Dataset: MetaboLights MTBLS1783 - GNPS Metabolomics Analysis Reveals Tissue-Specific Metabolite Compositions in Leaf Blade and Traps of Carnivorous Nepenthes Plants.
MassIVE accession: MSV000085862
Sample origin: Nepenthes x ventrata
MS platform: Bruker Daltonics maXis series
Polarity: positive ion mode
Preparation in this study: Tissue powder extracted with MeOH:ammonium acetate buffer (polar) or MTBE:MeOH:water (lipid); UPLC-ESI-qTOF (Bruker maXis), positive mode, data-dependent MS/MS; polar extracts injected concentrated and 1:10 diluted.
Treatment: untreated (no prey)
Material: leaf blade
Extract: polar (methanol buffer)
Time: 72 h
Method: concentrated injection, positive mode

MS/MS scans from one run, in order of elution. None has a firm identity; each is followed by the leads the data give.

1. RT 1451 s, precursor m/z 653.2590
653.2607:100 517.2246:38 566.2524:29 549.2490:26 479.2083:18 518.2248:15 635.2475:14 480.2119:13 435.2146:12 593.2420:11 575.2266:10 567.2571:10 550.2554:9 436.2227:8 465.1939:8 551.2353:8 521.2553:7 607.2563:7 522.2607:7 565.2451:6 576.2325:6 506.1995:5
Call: Ion formula probably C36H37N4O8+.
Peak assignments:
518.2248 = C29H32N3O6+
522.2607 = C34H36NO4+
565.2451 = C33H33N4O5+ (loss of C3H4O3)
575.2266 = C34H31N4O5+ (loss of C2H6O3)
593.2420 = C34H33N4O6+ (loss of C2H4O2)
607.2563 = C35H35N4O6+ (loss of CH2O2)
635.2475 = C36H35N4O7+ (loss of H2O)
653.2607 = C36H37N4O8+ precursor

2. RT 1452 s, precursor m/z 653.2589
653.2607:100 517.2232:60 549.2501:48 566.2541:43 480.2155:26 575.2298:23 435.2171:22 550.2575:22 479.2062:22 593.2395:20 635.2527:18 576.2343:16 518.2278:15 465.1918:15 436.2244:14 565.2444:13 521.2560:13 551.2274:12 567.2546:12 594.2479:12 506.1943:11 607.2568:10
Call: Ion formula probably C36H37N4O8+.
Peak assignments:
480.2155 = C31H30NO4+
551.2274 = C32H31N4O5+
565.2444 = C33H33N4O5+ (loss of C3H4O3)
566.2541 = C35H36NO6+ (loss of CHN3O2)
575.2298 = C34H31N4O5+ (loss of C2H6O3)
593.2395 = C34H33N4O6+ (loss of C2H4O2)
607.2568 = C35H35N4O6+ (loss of CH2O2)
635.2527 = C36H35N4O7+ (loss of H2O)
653.2607 = C36H37N4O8+ precursor

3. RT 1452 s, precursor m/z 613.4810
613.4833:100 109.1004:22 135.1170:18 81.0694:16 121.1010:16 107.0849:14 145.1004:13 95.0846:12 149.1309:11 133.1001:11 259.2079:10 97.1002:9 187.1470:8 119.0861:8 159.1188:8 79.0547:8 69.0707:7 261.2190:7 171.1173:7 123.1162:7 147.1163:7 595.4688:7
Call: Ion formula probably C39H65O5+.
Peak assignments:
69.0707 = C5H9+
79.0547 = C6H7+
81.0694 = C6H9+
95.0846 = C7H11+
97.1002 = C7H13+
107.0849 = C8H11+
109.1004 = C8H13+
119.0861 = C9H11+
121.1010 = C9H13+
123.1162 = C9H15+
133.1001 = C10H13+
135.1170 = C10H15+
145.1004 = C11H13+
147.1163 = C11H15+
149.1309 = C11H17+
171.1173 = C13H15+
187.1470 = C14H19+
261.2190 = C18H29O+
595.4688 = C39H63O4+ (loss of H2O)
613.4833 = C39H65O5+ precursor

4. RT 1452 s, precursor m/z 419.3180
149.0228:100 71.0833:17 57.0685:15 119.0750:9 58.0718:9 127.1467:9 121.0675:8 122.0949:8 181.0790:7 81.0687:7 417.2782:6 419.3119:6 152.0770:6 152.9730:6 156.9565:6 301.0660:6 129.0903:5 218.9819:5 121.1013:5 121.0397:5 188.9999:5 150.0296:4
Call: Candidate ion formulas, none certain: C23H47O4S+ (score 0.15, explains 47%). Small ions: 127.1467 C9H19+, 57.0685 C4H9+.

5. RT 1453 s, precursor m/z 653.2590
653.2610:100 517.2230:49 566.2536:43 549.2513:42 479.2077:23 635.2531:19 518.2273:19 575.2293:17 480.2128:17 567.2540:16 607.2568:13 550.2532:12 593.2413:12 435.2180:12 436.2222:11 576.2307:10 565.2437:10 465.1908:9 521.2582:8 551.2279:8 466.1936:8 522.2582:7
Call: Ion formula probably C36H37N4O8+.
Peak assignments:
436.2222 = C25H30N3O4+
466.1936 = C25H28N3O6+
521.2582 = C34H35NO4+•
522.2582 = C32H34N4O3+•
549.2513 = C33H33N4O4+
551.2279 = C32H31N4O5+
565.2437 = C33H33N4O5+ (loss of C3H4O3)
566.2536 = C35H36NO6+ (loss of CHN3O2)
575.2293 = C34H31N4O5+ (loss of C2H6O3)
576.2307 = C31H34N3O8+ (loss of C5H3N)
593.2413 = C34H33N4O6+ (loss of C2H4O2)
607.2568 = C35H35N4O6+ (loss of CH2O2)
635.2531 = C36H35N4O7+ (loss of H2O)
653.2610 = C36H37N4O8+ precursor

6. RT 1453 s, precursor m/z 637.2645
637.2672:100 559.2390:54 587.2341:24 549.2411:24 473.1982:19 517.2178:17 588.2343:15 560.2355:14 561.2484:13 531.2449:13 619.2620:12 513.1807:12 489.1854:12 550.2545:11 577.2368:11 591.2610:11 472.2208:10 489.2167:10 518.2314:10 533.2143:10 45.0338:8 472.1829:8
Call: Ion formula probably C36H37N4O7+. This scan alone may not settle the call.
Peak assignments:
45.0338 = C2H5O+
472.2208 = C28H30N3O4+
489.2167 = C32H29N2O3+
513.1807 = C33H25N2O4+
518.2314 = C34H32NO4+
549.2411 = C34H33N2O5+ (loss of C2H4N2O2)
559.2390 = C32H35N2O7+ (loss of C4H2N2)
560.2355 = C31H34N3O7+ (loss of C5H3N)
561.2484 = C34H33N4O4+ (loss of C2H4O3)
588.2343 = C35H32N4O5+•
591.2610 = C35H35N4O5+ (loss of CH2O2)
637.2672 = C36H37N4O7+ precursor

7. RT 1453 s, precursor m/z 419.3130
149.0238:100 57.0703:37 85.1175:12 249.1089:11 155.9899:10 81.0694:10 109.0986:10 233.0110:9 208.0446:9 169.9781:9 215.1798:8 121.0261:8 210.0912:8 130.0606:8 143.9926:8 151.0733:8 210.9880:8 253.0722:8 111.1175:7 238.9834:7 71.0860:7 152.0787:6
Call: C26H43O4+; most likely C26H42O4 as [M+H]+. No structure assigned. Likely class: Benzene and substituted derivatives.
Peak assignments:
57.0703 = C4H9+
71.0860 = C5H11+
81.0694 = C6H9+
111.1175 = C8H15+
149.0238 = C8H5O3+
215.1798 = C16H23+

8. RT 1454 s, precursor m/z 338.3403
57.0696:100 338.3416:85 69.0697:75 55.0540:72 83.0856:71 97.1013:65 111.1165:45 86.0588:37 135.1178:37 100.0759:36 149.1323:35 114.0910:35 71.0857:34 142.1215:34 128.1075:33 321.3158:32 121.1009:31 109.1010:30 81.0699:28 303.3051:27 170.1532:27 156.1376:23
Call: A weak lead: FA 22:1 amide, C22H43NO, [M+H]+.
Peak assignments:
55.0540 = C4H7+
57.0696 = C4H9+
69.0697 = C5H9+
71.0857 = C5H11+
81.0699 = C6H9+
83.0856 = C6H11+
86.0588 = C4H8NO+
97.1013 = C7H13+
100.0759 = C5H10NO+
109.1010 = C8H13+
111.1165 = C8H15+
114.0910 = C6H12NO+
121.1009 = C9H13+
128.1075 = C7H14NO+
142.1215 = C8H16NO+
149.1323 = C11H17+
156.1376 = C9H18NO+
170.1532 = C10H20NO+
303.3051 = C22H39+ (loss of H2O + NH3)
321.3158 = C22H41O+ (loss of NH3)
338.3416 = C22H44NO+ precursor

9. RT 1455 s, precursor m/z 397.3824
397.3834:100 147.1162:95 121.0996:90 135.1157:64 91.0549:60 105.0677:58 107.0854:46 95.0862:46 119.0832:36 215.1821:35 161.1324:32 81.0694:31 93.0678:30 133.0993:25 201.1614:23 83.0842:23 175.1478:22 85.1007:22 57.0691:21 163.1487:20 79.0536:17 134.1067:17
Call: Ion formula probably C29H49+.
Peak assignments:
57.0691 = C4H9+
79.0536 = C6H7+
81.0694 = C6H9+
83.0842 = C6H11+
85.1007 = C6H13+
91.0549 = C7H7+
95.0862 = C7H11+
107.0854 = C8H11+
121.0996 = C9H13+
135.1157 = C10H15+
147.1162 = C11H15+
161.1324 = C12H17+
163.1487 = C12H19+
175.1478 = C13H19+
397.3834 = C29H49+ precursor

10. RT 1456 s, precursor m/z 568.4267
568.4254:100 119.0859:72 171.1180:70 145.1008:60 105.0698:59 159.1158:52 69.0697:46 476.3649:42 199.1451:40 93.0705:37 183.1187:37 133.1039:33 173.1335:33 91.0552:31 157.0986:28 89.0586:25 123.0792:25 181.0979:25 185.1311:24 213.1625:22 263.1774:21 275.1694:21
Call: Small ions: 145.1008 C11H13+, 119.0859 C9H11+, 105.0698 C8H9+, 93.0705 C7H9+, 91.0552 C7H7+, 89.0586 C4H9O2+, 69.0697 C5H9+.

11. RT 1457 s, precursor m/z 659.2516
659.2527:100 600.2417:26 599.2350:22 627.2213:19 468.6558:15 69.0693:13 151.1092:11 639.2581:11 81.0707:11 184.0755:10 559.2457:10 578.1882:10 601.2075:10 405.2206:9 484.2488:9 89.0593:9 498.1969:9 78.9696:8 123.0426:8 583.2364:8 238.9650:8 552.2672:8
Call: Neutral losses: C2H4O2 to 599.2350. Small ions: 89.0593 C4H9O2+, 81.0707 C6H9+, 69.0693 C5H9+.

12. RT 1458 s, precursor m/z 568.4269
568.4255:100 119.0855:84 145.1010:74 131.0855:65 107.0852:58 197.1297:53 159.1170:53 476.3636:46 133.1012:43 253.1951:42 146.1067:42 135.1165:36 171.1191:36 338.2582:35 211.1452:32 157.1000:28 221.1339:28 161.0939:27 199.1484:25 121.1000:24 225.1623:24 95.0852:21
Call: Small ions: 159.1170 C12H15+, 145.1010 C11H13+, 135.1165 C10H15+, 133.1012 C10H13+, 131.0855 C10H11+, 119.0855 C9H11+, 107.0852 C8H11+, 95.0852 C7H11+.

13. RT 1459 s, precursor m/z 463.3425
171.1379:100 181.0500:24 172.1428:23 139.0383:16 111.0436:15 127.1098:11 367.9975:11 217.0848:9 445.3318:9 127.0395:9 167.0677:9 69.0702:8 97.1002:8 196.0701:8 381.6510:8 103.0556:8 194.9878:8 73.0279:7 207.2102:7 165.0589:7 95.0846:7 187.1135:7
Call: Ion formula probably C28H47O5+. This scan alone may not settle the call.
Peak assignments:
69.0702 = C5H9+
73.0279 = C3H5O2+
95.0846 = C7H11+
97.1002 = C7H13+
111.0436 = C6H7O2+
127.0395 = C6H7O3+
139.0383 = C7H7O3+
171.1379 = C10H19O2+
181.0500 = C9H9O4+
207.2102 = C15H27+
217.0848 = C13H13O3+
445.3318 = C28H45O4+ (loss of H2O)

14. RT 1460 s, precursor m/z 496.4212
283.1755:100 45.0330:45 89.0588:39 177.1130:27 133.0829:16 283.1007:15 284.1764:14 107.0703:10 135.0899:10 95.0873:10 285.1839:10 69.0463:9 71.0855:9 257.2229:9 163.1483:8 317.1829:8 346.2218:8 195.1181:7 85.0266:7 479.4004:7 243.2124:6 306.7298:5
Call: C26H58NO7+; most likely C26H54O7 as [M+NH4]+. No structure assigned. This scan alone may not settle the call.
Peak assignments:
45.0330 = C2H5O+
71.0855 = C5H11+
107.0703 = C4H11O3+
163.1483 = C12H19+
283.1755 = C12H27O7+
Possible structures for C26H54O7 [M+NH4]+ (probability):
3,6,9,12,15,18-Hexaoxadotriacontan-1-ol, CCCCCCCCCCCCCCOCCOCCOCCOCCOCCOCCO (0.28)
CCCCCCCCCCCCC(C)OCCOCCOCCOCCOCCOCCO (in silico) (0.05)
not listed (0.67)

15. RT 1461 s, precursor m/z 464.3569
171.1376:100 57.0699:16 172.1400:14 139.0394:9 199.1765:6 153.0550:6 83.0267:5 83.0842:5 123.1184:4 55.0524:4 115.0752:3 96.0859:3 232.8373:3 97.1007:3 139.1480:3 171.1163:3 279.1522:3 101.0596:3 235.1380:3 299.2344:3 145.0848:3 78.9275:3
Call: [M+NH4]+ of C24H46O7; best candidate, uncertain: Tetraethylene glycol di(2-ethylhexanoate), CCCCC(CC)C(=O)OCCOCCOCCOCCOC(=O)C(CC)CCCC.
Peak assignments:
57.0699 = C4H9+
83.0842 = C6H11+
139.0394 = C7H7O3+
153.0550 = C8H9O3+
171.1376 = C10H19O2+
Possible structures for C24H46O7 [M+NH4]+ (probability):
Tetraethylene glycol di(2-ethylhexanoate), CCCCC(CC)C(=O)OCCOCCOCCOCCOC(=O)C(CC)CCCC (0.60)
CCCCCCCC(=O)OCCOCCOCCOCCOC(=O)C(CC)CCCC (0.09)
not listed (0.31)
